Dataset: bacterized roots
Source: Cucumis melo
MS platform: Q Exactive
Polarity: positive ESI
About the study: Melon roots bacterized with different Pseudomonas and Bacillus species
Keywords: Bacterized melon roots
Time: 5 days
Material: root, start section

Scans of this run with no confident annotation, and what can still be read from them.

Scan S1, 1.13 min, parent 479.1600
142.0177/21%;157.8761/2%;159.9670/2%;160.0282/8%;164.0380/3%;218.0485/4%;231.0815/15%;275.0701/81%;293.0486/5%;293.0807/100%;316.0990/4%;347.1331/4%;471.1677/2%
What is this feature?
Candidate ion formulas, none certain: C17H33N2NaO8PS+ (94% of fragment height).

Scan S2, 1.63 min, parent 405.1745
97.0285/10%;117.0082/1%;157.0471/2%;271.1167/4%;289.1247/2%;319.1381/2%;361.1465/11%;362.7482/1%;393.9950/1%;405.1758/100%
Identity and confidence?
Low-mass fragments fit 97.0285 C5H5O2+. Candidate ion formulas, none certain: C16H30NaO10+ (81% of fragment height).

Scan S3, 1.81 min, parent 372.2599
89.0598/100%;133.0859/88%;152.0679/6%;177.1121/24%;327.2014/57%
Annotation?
C16H38NO8+; most likely C16H34O8 as [M+NH4]+. No structure assigned. Class: Organooxygen compounds. Estimated probability 0.72.
Structure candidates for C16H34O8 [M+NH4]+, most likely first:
  CCOCCOCCOCCOCCOCCOCCOCCO, p=48%
  other, p=52%
Fragment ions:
  m/z 89.0598 C4H9O2+
  m/z 133.0859 C6H13O3+
  m/z 177.1121 C8H17O4+ loss of C8H21NO4
  m/z 327.2014 C14H31O8+ loss of C2H7N

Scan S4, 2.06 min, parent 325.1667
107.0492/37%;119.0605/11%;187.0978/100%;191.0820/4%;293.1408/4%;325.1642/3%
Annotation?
Low-mass fragments fit 119.0605 C7H7N2+, 107.0492 C7H7O+. Candidate ion formulas, none certain: C18H21N4O2+ (96% of fragment height).

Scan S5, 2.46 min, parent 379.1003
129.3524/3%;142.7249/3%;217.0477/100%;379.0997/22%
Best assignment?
C16H20NaO9+; most likely C16H20O9 as [M+Na]+. No structure assigned. This ion alone may not settle the call. Estimated probability 0.73.
Fragment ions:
  m/z 217.0477 C10H10NaO4+ loss of C6H10O5
  m/z 379.0997 C16H20NaO9+ (precursor)

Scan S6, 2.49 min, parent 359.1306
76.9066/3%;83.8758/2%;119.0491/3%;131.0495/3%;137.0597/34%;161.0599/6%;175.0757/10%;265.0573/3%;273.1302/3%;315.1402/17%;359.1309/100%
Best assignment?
C14H24NaO9+; most likely C14H24O9 as [M+Na]+. No structure assigned. Class: Fatty Acyls. This ion alone may not settle the call. Estimated probability 0.87.
Fragment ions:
  m/z 119.0491 C8H7O+
  m/z 131.0495 C9H7O+
  m/z 137.0597 C8H9O2+
  m/z 161.0599 C10H9O2+ loss of C4H15NaO7
  m/z 175.0757 C11H11O2+ loss of C3H13NaO7
  m/z 273.1302 C11H22NaO6+ loss of C3H2O3
  m/z 359.1309 C14H24NaO9+ (precursor)

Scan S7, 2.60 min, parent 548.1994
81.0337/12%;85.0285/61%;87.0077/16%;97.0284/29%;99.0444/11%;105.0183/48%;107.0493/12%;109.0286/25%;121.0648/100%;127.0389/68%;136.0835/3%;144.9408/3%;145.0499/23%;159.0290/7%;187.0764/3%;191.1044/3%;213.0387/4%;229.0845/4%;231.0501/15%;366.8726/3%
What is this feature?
Low-mass fragments fit 159.0290 C6H7O5+, 127.0389 C6H7O3+, 121.0648 C8H9O+, 109.0286 C6H5O2+, 107.0493 C7H7O+, 105.0183 C3H5O4+, 99.0444 C5H7O2+, 97.0284 C5H5O2+, 87.0077 C3H3O3+, 85.0285 C4H5O2+, 81.0337 C5H5O+. Candidate ion formulas, none certain: C23H34NO14+ (87% of fragment height).

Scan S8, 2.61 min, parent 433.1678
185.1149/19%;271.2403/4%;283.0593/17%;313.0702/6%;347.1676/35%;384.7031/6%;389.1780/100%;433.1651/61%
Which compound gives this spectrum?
Mass differences fit CO2 to 389.1780, C3H2O3 to 347.1676. Candidate ion formulas, none certain: C23H29O6S+ (72% of fragment height).

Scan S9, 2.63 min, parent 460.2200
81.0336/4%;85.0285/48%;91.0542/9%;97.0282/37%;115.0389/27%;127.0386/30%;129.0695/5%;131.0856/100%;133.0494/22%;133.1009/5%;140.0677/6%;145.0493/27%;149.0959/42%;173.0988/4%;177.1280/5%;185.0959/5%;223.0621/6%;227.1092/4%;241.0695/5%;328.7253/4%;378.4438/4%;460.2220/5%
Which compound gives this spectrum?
Low-mass fragments fit 149.0959 C10H13O+, 131.0856 C10H11+, 115.0389 C5H7O3+, 97.0282 C5H5O2+, 91.0542 C7H7+, 85.0285 C4H5O2+. Candidate ion formulas, none certain: C22H38NO5S2+ (91% of fragment height). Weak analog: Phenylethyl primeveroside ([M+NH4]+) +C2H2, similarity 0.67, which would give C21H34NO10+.

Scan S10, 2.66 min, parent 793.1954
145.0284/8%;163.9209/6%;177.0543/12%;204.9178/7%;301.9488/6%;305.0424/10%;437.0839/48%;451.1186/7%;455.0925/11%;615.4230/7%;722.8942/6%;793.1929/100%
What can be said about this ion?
Tentatively 6'''-Feruloylsaponarin, COc1cc(C=CC(=O)OCC2OC(Oc3cc4oc(-c5ccc(O)cc5)cc(=O)c4c(O)c3C3OC(CO)C(O)C(O)C3O)C(O)C(O)C2O)ccc1O or a related isomer (C37H38O18, [M+Na]+). Estimated probability 0.52.
Structure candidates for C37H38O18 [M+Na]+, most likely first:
  2''-O-(6-feruloylglucosyl)isovitexin, COc1cc(C=CC(=O)OCC2OC(OC3C(c4c(O)cc5oc(-c6ccc(O)cc6)cc(=O)c5c4O)OC(CO)C(O)C3O)C(O)C(O)C2O)ccc1O, p=27%
  6'''-Feruloylsaponarin, COc1cc(C=CC(=O)OCC2OC(Oc3cc4oc(-c5ccc(O)cc5)cc(=O)c4c(O)c3C3OC(CO)C(O)C(O)C3O)C(O)C(O)C2O)ccc1O, p=12%
  other, p=61%
Fragment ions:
  m/z 145.0284 C9H5O2+
  m/z 177.0543 C10H9O3+
  m/z 305.0424 C16H10NaO5+
  m/z 437.0839 C21H18NaO9+
  m/z 451.1186 C28H19O6+
  m/z 793.1929 C37H38NaO18+ (precursor)

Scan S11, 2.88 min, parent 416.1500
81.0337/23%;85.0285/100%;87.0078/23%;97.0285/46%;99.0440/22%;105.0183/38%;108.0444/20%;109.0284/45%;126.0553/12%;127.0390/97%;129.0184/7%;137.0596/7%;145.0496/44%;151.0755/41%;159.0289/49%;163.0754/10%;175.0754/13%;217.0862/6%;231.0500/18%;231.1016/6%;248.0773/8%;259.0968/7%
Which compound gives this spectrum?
Candidate ion formulas, none certain: C25H22NO5+ (93% of fragment height). Under C25H22NO5+: fragment formulas: 259.0968 C15H15O4+, 231.1016 C14H15O3+, 217.0862 C13H13O3+, 175.0754 C11H11O2+, 163.0754 C10H11O2+, 159.0289 C6H7O5+, 151.0755 C9H11O2+, 145.0496 C6H9O4+, 137.0596 C8H9O2+, 129.0184 C5H5O4+, 127.0390 C6H7O3+, 126.0553 C6H8NO2+, 109.0284 C6H5O2+, 108.0444 C6H6NO+, 105.0183 C3H5O4+, 99.0440 C5H7O2+, 97.0285 C5H5O2+, 87.0078 C3H3O3+, 85.0285 C4H5O2+, 81.0337 C5H5O+.

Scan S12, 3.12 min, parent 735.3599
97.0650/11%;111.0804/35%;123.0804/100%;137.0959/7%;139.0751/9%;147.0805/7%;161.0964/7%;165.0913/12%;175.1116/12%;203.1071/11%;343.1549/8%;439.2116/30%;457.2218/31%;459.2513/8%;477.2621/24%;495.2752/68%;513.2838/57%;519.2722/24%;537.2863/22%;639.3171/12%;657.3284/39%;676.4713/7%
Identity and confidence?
C38H55O14+; most likely C38H54O14 as [M+H]+. No structure assigned. Estimated probability 0.74.
Structure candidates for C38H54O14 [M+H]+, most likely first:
  Colocynthoside A, CC(=O)OC(C)(C)C=CC(=O)C(C)(O)C1C(O)CC2(C)C3C(O)C=C4C(C=C(OC5OC(CO)C(O)C(O)C5O)C(=O)C4(C)C)C3(C)C(=O)CC12C, p=29%
  other, p=71%
Fragment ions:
  m/z 97.0650 C6H9O+
  m/z 111.0804 C7H11O+
  m/z 123.0804 C8H11O+
  m/z 137.0959 C9H13O+
  m/z 139.0751 C8H11O2+
  m/z 147.0805 C10H11O+
  m/z 161.0964 C11H13O+
  m/z 165.0913 C10H13O2+
  m/z 175.1116 C12H15O+
  m/z 203.1071 C13H15O2+
  m/z 343.1549 C20H23O5+
  m/z 439.2116 C26H31O6+
  m/z 457.2218 C26H33O7+
  m/z 477.2621 C30H37O5+
  m/z 495.2752 C30H39O6+
  m/z 513.2838 C30H41O7+
  m/z 537.2863 C32H41O7+ loss of C6H14O7
  m/z 639.3171 C36H47O10+ loss of C2H8O4
  m/z 657.3284 C36H49O11+ loss of C2H6O3

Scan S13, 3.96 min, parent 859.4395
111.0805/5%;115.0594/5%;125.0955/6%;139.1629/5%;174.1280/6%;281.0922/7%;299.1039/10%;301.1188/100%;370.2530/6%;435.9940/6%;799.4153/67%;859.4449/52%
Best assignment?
Low-mass fragments fit 174.1280 C12H16N+, 111.0805 C7H11O+.

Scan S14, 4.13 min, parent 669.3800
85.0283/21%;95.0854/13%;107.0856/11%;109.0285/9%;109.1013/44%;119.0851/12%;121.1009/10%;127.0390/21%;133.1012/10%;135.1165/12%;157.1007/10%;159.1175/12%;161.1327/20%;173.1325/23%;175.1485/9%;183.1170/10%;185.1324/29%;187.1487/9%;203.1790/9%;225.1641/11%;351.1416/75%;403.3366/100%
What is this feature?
Low-mass fragments fit 173.1325 C13H17+, 161.1327 C12H17+, 159.1175 C12H15+, 157.1007 C12H13+, 135.1165 C10H15+, 133.1012 C10H13+, 127.0390 C6H7O3+, 121.1009 C9H13+, 119.0851 C9H11+, 109.1013 C8H13+, 109.0285 C6H5O2+, 107.0856 C8H11+, 95.0854 C7H11+, 85.0283 C4H5O2+.

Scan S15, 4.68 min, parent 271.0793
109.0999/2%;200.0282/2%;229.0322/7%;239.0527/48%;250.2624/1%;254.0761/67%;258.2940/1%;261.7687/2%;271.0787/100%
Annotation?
Best ion formula, uncertain: C16H15O2S+. Estimated probability 0.68.
Fragment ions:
  m/z 229.0322 C13H9O2S+ loss of C3H6
  m/z 239.0527 C15H11OS+ loss of CH4O
  m/z 254.0761 C16H14OS+•
  m/z 271.0787 C16H15O2S+ (precursor)
